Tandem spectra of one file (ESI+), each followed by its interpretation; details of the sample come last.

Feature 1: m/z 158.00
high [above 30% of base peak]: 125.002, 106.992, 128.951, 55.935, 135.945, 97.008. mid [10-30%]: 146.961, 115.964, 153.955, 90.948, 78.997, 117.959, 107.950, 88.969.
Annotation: Reads as inorganic or metal-containing ion. Confidence 0.80. Retention 3.1 min.

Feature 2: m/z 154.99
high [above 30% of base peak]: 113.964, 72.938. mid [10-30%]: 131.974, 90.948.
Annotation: Reads as inorganic or metal-containing ion. Confidence 0.80. Retention 3.0 min.

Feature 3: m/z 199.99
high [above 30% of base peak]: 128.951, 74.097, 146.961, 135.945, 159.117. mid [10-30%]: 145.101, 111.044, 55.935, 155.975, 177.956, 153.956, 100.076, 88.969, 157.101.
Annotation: Likely iron adduct ion: FeC4H13O3Cl+. Confidence 0.94. Retention 3.0 min.

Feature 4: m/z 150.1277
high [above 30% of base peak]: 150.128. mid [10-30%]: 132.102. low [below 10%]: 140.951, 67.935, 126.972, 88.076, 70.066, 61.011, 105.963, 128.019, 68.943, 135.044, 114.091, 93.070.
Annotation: Small ions: 93.070 C7H9+, 70.066 C4H8N+. Commonly read as 70.066 (proline immonium), though other structures fit. Retention 3.0 min.

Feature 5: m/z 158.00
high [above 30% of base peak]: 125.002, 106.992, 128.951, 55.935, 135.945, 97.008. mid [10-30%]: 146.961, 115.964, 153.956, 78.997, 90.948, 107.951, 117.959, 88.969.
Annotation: Reads as inorganic or metal-containing ion. Confidence 0.80. Retention 3.0 min.

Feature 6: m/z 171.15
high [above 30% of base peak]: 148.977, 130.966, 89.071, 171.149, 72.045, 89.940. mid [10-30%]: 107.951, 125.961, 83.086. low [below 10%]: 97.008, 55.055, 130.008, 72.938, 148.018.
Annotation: Small ions: 89.071 C3H9N2O+, 83.086 C6H11+, 72.045 C3H6NO+. Retention 3.0 min.

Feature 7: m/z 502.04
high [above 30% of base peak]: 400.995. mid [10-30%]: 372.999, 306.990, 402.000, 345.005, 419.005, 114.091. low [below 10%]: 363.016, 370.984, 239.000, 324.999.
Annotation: Small ions: 114.091 C6H12NO+. Retention 3.1 min.

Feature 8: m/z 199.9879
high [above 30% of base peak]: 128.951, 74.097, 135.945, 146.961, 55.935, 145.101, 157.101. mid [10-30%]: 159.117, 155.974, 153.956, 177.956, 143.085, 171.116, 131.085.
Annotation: Likely iron adduct ion: FeC5H8N2O3+. Confidence 0.96. Retention 3.1 min.

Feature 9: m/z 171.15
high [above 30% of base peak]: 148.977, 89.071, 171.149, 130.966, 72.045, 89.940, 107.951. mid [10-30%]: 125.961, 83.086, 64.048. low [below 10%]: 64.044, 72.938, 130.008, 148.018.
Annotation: Small ions: 89.071 C3H9N2O+, 83.086 C6H11+, 72.045 C3H6NO+. Retention 2.9 min.

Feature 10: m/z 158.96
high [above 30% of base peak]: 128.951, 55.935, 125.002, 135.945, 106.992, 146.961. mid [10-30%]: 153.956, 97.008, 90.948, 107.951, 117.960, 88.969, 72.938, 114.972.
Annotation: Reads as inorganic or metal-containing ion. Confidence 0.80. Retention 3.0 min.

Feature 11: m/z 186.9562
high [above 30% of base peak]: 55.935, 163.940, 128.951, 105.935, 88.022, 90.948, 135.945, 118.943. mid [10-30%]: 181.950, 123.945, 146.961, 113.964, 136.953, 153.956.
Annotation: Reads as inorganic or metal-containing ion. Confidence 0.80. Retention 3.1 min.

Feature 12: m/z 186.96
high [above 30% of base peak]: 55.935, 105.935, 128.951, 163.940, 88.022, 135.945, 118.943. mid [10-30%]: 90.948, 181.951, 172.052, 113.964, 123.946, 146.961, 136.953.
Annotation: Reads as inorganic or metal-containing ion. Confidence 0.80. Retention 3.0 min.

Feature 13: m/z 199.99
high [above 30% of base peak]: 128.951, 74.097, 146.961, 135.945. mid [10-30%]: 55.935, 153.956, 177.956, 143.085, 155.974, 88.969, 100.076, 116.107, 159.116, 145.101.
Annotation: Likely iron adduct ion: FeC4H13O3Cl+. Confidence 0.94. Retention 3.1 min.

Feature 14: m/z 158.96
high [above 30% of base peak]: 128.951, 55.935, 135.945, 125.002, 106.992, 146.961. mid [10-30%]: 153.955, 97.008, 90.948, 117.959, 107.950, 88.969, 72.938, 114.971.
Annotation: Reads as inorganic or metal-containing ion. Confidence 0.80. Retention 3.1 min.

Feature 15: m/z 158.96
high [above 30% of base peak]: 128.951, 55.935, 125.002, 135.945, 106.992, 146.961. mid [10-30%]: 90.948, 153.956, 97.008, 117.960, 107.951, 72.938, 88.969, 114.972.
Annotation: Reads as inorganic or metal-containing ion. Confidence 0.80. Retention 3.0 min.

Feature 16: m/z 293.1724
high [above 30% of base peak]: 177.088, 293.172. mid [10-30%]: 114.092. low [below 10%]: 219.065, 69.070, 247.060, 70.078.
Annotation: Small ions: 114.092 C6H12NO+, 69.070 C5H9+. Retention 3.1 min.

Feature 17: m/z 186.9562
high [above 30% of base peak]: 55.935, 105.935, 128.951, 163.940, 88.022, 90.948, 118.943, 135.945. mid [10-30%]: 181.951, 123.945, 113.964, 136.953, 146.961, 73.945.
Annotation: Reads as inorganic or metal-containing ion. Confidence 0.80. Retention 3.1 min.

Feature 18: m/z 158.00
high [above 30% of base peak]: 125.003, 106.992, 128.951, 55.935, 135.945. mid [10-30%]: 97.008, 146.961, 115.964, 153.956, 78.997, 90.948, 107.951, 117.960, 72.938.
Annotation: Reads as inorganic or metal-containing ion. Confidence 0.80. Retention 2.9 min.

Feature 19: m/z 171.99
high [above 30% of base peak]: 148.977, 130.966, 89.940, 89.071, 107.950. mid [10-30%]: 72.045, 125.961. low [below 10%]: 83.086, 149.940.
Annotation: Reads as inorganic or metal-containing ion. Confidence 0.80. Retention 3.1 min.

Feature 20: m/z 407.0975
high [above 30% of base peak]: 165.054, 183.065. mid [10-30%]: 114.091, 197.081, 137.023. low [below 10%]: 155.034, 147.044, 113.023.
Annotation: Small ions: 114.091 C6H12NO+, 113.023 C5H5O3+. Retention 3.1 min.

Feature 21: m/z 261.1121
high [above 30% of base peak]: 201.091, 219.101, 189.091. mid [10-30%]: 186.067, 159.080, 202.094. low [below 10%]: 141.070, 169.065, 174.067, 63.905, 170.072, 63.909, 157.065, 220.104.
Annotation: Small ions: 159.080 C11H11O+, 141.070 C11H9+. Retention 3.0 min.

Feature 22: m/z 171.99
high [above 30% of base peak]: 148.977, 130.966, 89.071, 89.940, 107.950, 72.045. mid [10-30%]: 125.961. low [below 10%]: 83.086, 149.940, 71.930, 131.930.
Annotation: Reads as inorganic or metal-containing ion. Confidence 0.80. Retention 3.0 min.

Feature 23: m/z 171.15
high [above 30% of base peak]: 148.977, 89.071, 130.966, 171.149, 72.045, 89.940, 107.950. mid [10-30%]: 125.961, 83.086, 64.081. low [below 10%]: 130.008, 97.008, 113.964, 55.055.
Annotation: Small ions: 89.071 C3H9N2O+, 83.086 C6H11+, 72.045 C3H6NO+. Retention 3.1 min.

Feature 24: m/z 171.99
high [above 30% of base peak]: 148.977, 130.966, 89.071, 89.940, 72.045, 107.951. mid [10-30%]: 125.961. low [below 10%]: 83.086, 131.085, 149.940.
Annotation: Reads as inorganic or metal-containing ion. Confidence 0.80. Retention 3.0 min.

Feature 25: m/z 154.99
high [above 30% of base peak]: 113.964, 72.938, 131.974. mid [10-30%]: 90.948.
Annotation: Reads as inorganic or metal-containing ion. Confidence 0.80. Retention 3.1 min.

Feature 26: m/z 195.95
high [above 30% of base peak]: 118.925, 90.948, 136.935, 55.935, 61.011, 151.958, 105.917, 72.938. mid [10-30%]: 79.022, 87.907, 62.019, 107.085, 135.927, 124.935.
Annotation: Reads as inorganic or metal-containing ion. Confidence 0.80. Retention 3.1 min.

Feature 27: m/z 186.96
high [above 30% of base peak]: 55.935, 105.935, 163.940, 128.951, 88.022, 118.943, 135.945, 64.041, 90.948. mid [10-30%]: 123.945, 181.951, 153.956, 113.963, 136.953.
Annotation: Reads as inorganic or metal-containing ion. Confidence 0.80. Retention 2.9 min.

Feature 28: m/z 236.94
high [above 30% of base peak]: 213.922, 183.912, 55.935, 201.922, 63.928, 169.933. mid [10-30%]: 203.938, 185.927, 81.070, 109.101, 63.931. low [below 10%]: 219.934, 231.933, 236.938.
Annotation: Reads as inorganic or metal-containing ion. Confidence 0.80. Retention 3.1 min.

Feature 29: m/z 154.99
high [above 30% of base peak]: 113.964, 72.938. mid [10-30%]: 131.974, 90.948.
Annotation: Reads as inorganic or metal-containing ion. Confidence 0.80. Retention 3.0 min.

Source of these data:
Organism or sample type: Euphorbiaceae
Acquired on: Q-Exactive Plus
Preparation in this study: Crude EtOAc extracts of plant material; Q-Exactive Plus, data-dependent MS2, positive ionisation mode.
Setting: New Caledonia
Material: plant crude extract
Method: Q-Exactive Plus, ddMS2, positive mode
Extract: ethyl acetate
Dataset: New Caledonian Euphorbiaceae part1
Repository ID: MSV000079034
